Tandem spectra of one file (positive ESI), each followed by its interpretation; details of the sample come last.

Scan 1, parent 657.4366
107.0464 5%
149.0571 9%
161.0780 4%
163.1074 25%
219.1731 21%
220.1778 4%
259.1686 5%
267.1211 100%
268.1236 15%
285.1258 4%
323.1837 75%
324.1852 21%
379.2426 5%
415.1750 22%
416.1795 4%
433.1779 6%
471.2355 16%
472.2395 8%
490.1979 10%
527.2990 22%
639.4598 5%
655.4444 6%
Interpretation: Tentatively CC(C)(C)c1cc(CCC(=O)OCC(CO)(CO)COC(=O)CCc2cc(C(C)(C)C)c(O)c(C(C)(C)C)c2)cc(C(C)(C)C)c1O (C39H60O8, [M+H]+). Class: Benzene and substituted derivatives. RT 7.5 min.
Possible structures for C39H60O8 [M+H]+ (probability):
- CC(C)(C)c1cc(CCC(=O)OCC(CO)(CO)COC(=O)CCc2cc(C(C)(C)C)c(O)c(C(C)(C)C)c2)cc(C(C)(C)C)c1O: 0.63
- CC(C)(C)c1cc(CCC(=O)OCC(C)(COC(=O)CCc2cc(C(C)(C)C)c(O)c(C(C)(C)C)c2)C(O)O)cc(C(C)(C)C)c1O: 0.07
- something else: 0.30
Annotated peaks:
- 527.2990: C31H43O7+ (C8H18O lost)
- 471.2355: C27H35O7+ (C12H26O lost)
- 415.1750: C23H27O7+
- 323.1837: C18H27O5+
- 267.1211: C14H19O5+
- 259.1686: C17H23O2+
- 219.1731: C15H23O+

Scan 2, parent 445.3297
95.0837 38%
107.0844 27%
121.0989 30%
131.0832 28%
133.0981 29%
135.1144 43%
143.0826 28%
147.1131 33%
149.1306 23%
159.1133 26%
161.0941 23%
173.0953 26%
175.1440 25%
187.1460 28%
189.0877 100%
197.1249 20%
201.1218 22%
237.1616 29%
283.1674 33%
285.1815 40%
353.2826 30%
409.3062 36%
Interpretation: Tentative composition C28H45O4+. This scan alone may not settle the call. Some main peaks are unassigned, so the spectrum may be mixed. RT 7.5 min.

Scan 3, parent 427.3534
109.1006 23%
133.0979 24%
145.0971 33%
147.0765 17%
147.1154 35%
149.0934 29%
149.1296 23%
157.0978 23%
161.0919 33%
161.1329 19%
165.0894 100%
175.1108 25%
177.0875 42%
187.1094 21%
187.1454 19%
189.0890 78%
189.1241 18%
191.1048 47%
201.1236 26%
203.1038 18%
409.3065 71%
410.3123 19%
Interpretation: Fragments with one fitting formula: 161.1329 C12H17+, 161.0919 C6H13N2O3+, 147.0765 C5H11N2O3+, 145.0971 C6H13N2O2+, 109.1006 C8H13+. RT 7.6 min.

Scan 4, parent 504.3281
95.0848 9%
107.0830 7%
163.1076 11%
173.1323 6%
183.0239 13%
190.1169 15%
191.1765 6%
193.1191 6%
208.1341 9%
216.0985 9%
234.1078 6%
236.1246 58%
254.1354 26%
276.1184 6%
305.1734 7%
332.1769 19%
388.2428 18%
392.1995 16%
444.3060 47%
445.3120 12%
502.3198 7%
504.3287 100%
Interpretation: Likely formula C27H47NO6 ([M+Na]+, ion C27H47NNaO6+). This scan alone may not settle the call. RT 7.6 min.
Annotated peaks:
- 504.3287: precursor
- 444.3060: C25H43NNaO4+ (C2H4O2 lost)
- 254.1354: C11H21NNaO4+
- 236.1246: C11H19NNaO3+
- 216.0985: C11H15NNaO2+
- 208.1341: C12H18NO2+
- 193.1191: C10H18NaO2+
- 173.1323: C13H17+
- 95.0848: C7H11+

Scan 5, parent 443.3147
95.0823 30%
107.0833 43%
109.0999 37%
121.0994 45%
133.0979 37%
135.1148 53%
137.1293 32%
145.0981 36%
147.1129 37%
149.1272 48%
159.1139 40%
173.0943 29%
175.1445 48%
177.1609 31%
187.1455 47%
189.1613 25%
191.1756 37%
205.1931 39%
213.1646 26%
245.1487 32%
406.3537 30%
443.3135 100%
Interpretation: Composition C28H43O4+; not identified further. This scan alone may not settle the call. Some main peaks are unassigned, so the spectrum may be mixed. RT 7.6 min.

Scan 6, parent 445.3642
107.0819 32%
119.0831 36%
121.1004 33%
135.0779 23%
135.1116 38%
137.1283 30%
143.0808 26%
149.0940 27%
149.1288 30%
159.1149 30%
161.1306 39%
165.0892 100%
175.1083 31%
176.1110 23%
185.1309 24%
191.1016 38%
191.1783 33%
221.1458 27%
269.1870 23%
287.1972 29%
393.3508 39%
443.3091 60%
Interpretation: Tentative composition C29H49O3+. This scan alone may not settle the call. Some main peaks are unassigned, so the spectrum may be mixed. RT 7.7 min.

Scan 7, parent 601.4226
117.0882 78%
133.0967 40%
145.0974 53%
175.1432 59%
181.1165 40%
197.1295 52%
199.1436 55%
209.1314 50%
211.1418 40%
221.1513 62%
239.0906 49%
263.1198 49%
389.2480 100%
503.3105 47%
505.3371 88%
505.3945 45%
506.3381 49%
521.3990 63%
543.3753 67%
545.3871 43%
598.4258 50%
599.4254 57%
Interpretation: Tentative composition C40H57O4+. This scan alone may not settle the call. Some main peaks are unassigned, so the spectrum may be mixed. RT 7.7 min.

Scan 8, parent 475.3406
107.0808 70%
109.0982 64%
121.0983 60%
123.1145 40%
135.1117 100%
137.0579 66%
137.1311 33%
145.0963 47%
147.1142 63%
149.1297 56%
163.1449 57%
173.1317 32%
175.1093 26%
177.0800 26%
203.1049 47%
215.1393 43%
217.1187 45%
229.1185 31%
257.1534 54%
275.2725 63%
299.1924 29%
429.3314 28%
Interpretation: Tentative composition C29H47O5+. This scan alone may not settle the call. Some main peaks are unassigned, so the spectrum may be mixed. RT 7.7 min.

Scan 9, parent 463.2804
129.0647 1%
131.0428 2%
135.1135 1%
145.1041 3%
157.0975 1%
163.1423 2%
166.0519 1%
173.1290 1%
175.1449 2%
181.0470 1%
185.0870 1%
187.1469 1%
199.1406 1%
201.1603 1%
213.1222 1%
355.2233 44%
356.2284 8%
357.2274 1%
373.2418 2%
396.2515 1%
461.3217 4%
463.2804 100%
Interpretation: Tentative composition C28H40NaO4+. This scan alone may not settle the call. RT 7.8 min.
Possible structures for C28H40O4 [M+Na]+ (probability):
- Jiangxienone, CC(C)C(C)C=CC(C)C1CCC2C(=CC(=O)OC3(C)CCC=CC3=O)C(=O)CCC21C: 0.27
- CC(C)C(C)CCC(C)C1C=CC2C(=CC(=O)OC3(C)CCC=CC3=O)C(=O)CCC21C (in silico): 0.05
- something else: 0.68
Annotated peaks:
- 463.2804: precursor
- 355.2233: C21H32NaO3+ (C7H8O lost)

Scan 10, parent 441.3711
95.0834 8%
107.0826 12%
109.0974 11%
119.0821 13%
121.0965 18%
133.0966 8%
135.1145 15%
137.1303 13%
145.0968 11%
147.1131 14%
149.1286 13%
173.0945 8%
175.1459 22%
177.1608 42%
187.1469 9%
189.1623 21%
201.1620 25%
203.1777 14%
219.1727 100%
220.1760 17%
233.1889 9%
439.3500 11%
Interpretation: Composition C30H49O2+; not identified further. This scan alone may not settle the call. Some main peaks are unassigned, so the spectrum may be mixed. RT 7.8 min.

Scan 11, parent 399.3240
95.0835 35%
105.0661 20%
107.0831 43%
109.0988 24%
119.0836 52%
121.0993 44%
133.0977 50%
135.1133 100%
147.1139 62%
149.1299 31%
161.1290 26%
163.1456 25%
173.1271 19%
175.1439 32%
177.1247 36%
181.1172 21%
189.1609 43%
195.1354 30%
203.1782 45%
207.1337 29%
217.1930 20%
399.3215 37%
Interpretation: Tentative composition C27H43O2+. This scan alone may not settle the call. Some main peaks are unassigned, so the spectrum may be mixed. RT 7.8 min.

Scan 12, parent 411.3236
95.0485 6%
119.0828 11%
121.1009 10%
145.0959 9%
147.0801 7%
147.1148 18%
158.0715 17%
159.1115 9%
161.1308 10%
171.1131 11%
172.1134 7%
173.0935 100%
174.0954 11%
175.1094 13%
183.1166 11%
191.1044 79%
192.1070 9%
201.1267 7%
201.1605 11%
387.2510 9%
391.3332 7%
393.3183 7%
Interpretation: Tentative composition C28H43O2+. Some main peaks are unassigned, so the spectrum may be mixed. RT 7.8 min.

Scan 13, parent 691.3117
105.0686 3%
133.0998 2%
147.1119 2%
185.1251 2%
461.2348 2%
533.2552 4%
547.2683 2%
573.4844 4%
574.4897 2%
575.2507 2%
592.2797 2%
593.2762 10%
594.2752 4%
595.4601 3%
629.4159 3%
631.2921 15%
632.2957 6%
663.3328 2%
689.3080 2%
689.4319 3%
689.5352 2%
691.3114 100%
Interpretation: Neutral losses: C2H4O2 to 631.2921. Fragments with one fitting formula: 147.1119 C6H15N2O2+. RT 7.8 min.

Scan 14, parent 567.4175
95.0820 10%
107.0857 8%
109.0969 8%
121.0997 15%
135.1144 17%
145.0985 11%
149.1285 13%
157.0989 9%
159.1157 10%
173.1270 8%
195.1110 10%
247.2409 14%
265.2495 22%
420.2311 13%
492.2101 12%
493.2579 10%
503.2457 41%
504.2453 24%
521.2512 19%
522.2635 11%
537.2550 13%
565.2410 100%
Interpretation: Composition C40H55O2+; not identified further. This scan alone may not settle the call. Some main peaks are unassigned, so the spectrum may be mixed. RT 7.8 min.

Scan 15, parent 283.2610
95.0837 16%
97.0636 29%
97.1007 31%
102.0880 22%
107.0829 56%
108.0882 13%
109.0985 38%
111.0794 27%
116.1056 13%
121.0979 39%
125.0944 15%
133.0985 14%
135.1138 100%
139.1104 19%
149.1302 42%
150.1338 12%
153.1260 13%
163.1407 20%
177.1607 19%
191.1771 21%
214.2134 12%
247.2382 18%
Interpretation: Composition C18H35O2+; not identified further. This scan alone may not settle the call. Some main peaks are unassigned, so the spectrum may be mixed. RT 7.8 min.

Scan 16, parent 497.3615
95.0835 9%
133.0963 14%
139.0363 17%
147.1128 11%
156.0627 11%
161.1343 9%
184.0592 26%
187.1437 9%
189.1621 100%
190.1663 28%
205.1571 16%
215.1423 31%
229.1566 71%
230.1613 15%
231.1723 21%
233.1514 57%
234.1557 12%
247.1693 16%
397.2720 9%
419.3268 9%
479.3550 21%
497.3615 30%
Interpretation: Composition C32H49O4+; not identified further. This scan alone may not settle the call. RT 7.8 min.

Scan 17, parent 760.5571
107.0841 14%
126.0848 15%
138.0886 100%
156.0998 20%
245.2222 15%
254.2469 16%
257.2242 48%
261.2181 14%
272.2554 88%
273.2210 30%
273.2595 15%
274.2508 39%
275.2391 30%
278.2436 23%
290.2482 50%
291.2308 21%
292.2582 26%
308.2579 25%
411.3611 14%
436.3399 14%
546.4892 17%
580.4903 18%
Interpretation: Unassigned. RT 7.9 min.

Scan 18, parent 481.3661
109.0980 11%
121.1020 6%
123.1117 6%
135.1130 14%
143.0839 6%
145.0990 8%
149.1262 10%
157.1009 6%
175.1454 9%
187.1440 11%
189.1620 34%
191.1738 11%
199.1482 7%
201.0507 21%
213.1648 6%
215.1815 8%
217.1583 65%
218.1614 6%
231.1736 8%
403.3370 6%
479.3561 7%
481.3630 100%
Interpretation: Fragments with one fitting formula: 157.1009 C12H13+, 135.1130 C5H15N2O2+. RT 7.9 min.

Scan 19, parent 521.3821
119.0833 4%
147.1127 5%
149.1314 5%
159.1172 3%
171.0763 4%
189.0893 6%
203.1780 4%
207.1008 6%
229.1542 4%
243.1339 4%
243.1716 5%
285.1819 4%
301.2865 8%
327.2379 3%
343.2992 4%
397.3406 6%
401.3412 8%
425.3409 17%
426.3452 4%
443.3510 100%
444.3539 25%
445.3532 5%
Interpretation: Likely formula C31H52O6 ([M+H]+, ion C31H53O6+). RT 7.9 min.
Possible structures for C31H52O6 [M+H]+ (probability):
- CC(=O)OC1CC(C)C(O)(CCC2=CC(=O)OC2)C2(CCCC(C)CCC(C)C)C(O)CCC(C)(C)C12: 0.17
- something else: 0.83
Annotated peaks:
- 443.3510: C29H47O3+ (C2H6O3 lost)
- 425.3409: C29H45O2+ (C2H8O4 lost)
- 401.3412: C27H45O2+ (C4H8O4 lost)
- 343.2992: C24H39O+ (C7H14O5 lost)
- 207.1008: C12H15O3+
- 149.1314: C11H17+

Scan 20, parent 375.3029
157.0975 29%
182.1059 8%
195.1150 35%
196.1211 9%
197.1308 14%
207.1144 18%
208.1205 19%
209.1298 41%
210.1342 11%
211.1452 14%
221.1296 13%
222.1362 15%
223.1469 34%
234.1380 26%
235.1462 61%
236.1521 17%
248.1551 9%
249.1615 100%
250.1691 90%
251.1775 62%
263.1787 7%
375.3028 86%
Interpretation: Tentative composition C28H39+. This scan alone may not settle the call. RT 8.0 min.

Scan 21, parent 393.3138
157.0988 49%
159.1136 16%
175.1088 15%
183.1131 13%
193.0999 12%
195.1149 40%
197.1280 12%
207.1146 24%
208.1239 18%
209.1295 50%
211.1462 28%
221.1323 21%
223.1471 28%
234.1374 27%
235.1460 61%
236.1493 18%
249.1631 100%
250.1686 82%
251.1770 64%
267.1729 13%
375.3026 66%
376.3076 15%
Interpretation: Tentative composition C28H41O+. This ion alone may not settle the call. RT 8.0 min.

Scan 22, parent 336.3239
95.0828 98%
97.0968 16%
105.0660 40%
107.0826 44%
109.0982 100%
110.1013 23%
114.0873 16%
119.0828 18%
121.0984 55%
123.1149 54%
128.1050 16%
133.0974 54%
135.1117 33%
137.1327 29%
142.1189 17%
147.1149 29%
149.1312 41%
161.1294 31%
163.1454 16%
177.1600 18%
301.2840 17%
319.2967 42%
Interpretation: Tentative composition C22H42NO+. This scan alone may not settle the call. Some main peaks are unassigned, so the spectrum may be mixed. RT 8.0 min.

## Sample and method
Source: Atta texana
MS platform: maXis
Sample: method: C18 reversed phase LC, maXis Q-TOF, ESI positive; extract: dichloromethane-methanol (2:1); setting: fungus garden layer A; material: fungus garden
Study: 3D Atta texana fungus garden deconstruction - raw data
Tags: Atta texana, Fungus-growing Atta texana
Repository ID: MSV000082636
